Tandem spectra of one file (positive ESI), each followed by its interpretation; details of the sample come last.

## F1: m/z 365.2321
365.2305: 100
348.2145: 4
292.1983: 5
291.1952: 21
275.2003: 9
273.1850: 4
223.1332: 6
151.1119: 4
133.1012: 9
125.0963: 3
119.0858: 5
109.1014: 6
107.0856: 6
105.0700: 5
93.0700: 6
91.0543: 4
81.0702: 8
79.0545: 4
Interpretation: Tentative composition C21H33O5+. A better scan would help confirm this. It comes off at 4.1 min.
Candidates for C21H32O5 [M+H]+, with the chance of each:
  Tetrahydrocortisone, CC12CCC(O)CC1CCC1C2C(=O)CC2(C)C1CCC2(O)C(=O)CO, p=0.19
  none of these, p=0.81

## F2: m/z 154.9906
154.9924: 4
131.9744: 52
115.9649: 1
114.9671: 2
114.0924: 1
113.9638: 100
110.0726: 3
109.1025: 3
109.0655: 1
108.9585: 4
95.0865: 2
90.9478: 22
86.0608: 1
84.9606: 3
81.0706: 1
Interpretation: Reads as inorganic or metal-containing ion. It comes off at 4.1 min.

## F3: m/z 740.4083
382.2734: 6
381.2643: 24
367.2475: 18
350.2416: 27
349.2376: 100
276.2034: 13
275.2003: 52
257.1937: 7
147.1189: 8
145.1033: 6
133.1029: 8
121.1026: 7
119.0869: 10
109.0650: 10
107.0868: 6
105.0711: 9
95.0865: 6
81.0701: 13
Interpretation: Main product ions: 381.2643 C22H37O5+, 367.2475 C21H35O5+, 349.2376 C21H33O4+, 275.2003 C18H27O2+, 109.0650 C7H9O+, 81.0701 C6H9+. C34H62NO16+; most likely C34H58O16 as [M+NH4]+. No structure assigned. It comes off at 4.1 min.

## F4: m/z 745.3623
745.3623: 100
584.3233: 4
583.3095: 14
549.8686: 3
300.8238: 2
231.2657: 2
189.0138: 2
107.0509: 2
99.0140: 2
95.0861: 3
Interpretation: C34H58NaO16+; most likely C34H58O16 as [M+Na]+. No structure assigned. Another ion of the same compound would help confirm this. It comes off at 4.1 min.

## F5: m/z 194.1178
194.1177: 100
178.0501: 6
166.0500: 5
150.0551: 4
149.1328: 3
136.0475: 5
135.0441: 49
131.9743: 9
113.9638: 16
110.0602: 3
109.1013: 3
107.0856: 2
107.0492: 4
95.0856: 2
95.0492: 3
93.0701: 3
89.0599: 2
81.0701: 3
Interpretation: Tentative composition C11H16NO2+. It comes off at 4.2 min.

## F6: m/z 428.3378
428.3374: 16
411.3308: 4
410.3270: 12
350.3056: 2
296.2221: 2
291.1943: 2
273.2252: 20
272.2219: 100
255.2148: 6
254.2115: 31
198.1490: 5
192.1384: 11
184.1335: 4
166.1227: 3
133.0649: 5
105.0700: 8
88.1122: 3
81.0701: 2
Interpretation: Tentative composition C24H46NO5+. A better scan would help confirm this. It comes off at 4.2 min.

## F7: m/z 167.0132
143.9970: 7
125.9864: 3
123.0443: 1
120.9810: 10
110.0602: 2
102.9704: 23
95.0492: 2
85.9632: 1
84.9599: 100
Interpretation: Reads as inorganic or metal-containing ion. It comes off at 4.2 min.

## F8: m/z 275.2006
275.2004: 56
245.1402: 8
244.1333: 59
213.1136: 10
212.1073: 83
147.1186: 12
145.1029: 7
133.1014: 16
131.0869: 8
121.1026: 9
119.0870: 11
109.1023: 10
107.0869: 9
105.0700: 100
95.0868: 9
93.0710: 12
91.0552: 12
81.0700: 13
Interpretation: Ion formula C18H27O2+; adduct and structure open. A better scan would help confirm this. It comes off at 4.2 min.

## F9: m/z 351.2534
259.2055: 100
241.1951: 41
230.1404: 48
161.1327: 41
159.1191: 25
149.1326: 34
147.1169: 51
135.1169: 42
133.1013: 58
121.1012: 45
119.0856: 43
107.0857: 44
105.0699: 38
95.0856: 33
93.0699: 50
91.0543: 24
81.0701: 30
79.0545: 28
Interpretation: C21H35O4+; most likely C21H34O4 as [M+H]+. No structure assigned. It comes off at 4.2 min.

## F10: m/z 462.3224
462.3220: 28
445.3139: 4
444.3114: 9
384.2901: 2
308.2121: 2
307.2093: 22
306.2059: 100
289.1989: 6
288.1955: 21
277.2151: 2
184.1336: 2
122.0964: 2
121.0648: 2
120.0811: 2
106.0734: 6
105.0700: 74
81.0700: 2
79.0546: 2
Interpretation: Tentative composition C27H44NO5+. A better scan would help confirm this. It comes off at 4.3 min.

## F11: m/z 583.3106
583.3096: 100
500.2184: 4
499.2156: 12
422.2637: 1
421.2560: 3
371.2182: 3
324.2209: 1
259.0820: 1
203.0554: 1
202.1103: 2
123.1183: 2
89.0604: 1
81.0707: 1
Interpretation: C28H48NaO11+; most likely C28H48O11 as [M+Na]+. No structure assigned. Another ion of the same compound would help confirm this. It comes off at 4.3 min.

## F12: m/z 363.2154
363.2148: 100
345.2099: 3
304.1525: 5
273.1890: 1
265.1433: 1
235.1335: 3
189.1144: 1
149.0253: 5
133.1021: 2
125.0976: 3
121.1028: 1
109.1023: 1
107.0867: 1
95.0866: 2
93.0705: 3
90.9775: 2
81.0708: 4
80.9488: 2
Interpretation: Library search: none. No confident formula. Small ions: 93.0705 C7H9+. It comes off at 4.3 min.

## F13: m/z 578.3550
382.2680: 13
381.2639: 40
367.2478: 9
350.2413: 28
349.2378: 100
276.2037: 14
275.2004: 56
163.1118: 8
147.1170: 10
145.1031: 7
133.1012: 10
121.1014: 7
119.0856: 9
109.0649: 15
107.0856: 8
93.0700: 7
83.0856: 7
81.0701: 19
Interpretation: Fragments: 381.2639 C22H37O5+, 275.2004 C18H27O2+. C28H52NO11+; most likely C28H48O11 as [M+NH4]+. No structure assigned. It comes off at 4.4 min.

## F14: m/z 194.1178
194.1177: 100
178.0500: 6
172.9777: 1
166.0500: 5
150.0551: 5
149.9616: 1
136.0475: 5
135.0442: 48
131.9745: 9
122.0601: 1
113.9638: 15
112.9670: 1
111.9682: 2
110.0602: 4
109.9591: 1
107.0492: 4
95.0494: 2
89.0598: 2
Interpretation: Tentative composition C11H16NO2+. It comes off at 4.4 min.

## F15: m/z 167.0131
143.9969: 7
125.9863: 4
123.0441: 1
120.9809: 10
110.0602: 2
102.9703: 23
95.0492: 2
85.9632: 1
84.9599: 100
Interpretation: Reads as inorganic or metal-containing ion. It comes off at 4.4 min.

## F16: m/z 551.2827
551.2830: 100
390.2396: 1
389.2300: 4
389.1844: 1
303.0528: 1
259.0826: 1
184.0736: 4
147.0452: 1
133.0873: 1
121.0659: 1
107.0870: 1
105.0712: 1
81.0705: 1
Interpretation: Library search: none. No confident formula. Precursor loses C6H10O5 to 389.2300. Small ions: 81.0705 C6H9+. It comes off at 4.4 min.

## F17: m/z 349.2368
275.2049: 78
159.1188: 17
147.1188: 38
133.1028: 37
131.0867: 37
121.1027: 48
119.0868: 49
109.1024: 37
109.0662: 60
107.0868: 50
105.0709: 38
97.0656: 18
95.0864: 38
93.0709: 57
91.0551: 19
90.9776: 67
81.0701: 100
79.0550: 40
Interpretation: Tentative composition C21H33O4+. A better scan would help confirm this. It comes off at 4.5 min.

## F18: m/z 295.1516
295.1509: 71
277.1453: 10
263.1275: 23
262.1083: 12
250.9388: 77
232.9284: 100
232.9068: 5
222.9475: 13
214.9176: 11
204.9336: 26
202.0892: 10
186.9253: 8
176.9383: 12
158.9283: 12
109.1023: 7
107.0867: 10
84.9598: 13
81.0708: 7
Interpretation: C14H24NaO5+; most likely C14H24O5 as [M+Na]+. No structure assigned. Much of the strong signal is not assigned to this ion. It comes off at 4.5 min.

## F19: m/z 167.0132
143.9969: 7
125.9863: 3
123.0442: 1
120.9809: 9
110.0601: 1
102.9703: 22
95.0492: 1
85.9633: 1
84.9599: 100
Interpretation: Reads as inorganic or metal-containing ion. It comes off at 4.5 min.

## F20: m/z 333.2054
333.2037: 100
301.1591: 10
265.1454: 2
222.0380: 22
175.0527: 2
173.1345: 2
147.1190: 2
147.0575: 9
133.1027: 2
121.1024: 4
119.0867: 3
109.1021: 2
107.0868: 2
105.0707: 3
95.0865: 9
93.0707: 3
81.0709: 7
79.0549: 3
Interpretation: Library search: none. No confident formula. Small ions: 109.1021 C8H13+, 105.0707 C8H9+, 93.0707 C7H9+, 79.0549 C6H7+. It comes off at 4.5 min.

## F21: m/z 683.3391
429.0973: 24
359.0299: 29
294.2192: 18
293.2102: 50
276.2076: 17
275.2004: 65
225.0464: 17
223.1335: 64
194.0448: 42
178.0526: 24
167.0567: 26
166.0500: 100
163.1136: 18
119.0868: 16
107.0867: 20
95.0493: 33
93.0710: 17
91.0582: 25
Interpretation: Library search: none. No confident formula. Small ions: 95.0493 C6H7O+. It comes off at 4.5 min.

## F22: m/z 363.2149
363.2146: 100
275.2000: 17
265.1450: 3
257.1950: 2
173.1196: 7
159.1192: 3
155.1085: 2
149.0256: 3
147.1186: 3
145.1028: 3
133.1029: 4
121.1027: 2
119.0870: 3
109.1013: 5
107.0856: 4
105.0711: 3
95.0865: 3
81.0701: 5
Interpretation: Ion formula C19H32NaO5+; adduct and structure open. A better scan would help confirm this. It comes off at 4.5 min.

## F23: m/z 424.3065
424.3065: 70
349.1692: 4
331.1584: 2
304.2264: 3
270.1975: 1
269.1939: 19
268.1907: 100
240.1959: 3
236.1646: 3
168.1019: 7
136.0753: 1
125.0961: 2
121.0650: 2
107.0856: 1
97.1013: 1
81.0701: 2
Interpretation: Tentative composition C24H42NO5+. Another ion of the same compound would help confirm this. It comes off at 4.5 min.

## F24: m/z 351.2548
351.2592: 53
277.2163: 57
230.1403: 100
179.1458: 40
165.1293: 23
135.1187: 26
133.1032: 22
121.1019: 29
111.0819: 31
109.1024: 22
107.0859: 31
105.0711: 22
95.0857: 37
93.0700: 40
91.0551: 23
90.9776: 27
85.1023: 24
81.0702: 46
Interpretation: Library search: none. No confident formula. Small ions: 107.0859 C8H11+, 95.0857 C7H11+, 93.0700 C7H9+, 91.0551 C7H7+, 81.0702 C6H9+. It comes off at 4.6 min.

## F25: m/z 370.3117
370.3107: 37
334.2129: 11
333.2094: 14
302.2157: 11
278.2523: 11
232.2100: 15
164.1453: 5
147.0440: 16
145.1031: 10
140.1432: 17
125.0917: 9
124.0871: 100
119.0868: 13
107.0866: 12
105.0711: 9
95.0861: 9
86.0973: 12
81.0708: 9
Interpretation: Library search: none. No confident formula. Small ions: 140.1432 C9H18N+, 95.0861 C7H11+, 86.0973 C5H12N+, 81.0708 C6H9+. It comes off at 4.6 min.

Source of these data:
Source: Zea mays
Acquired on: Q-Exactive
Preparation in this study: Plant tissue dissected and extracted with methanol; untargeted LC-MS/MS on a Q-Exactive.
Sample metadata: extract: methanol; material: corn plant tissue; treatment: untreated control
Dataset: Corn-Bacillus Interaction V
Tags: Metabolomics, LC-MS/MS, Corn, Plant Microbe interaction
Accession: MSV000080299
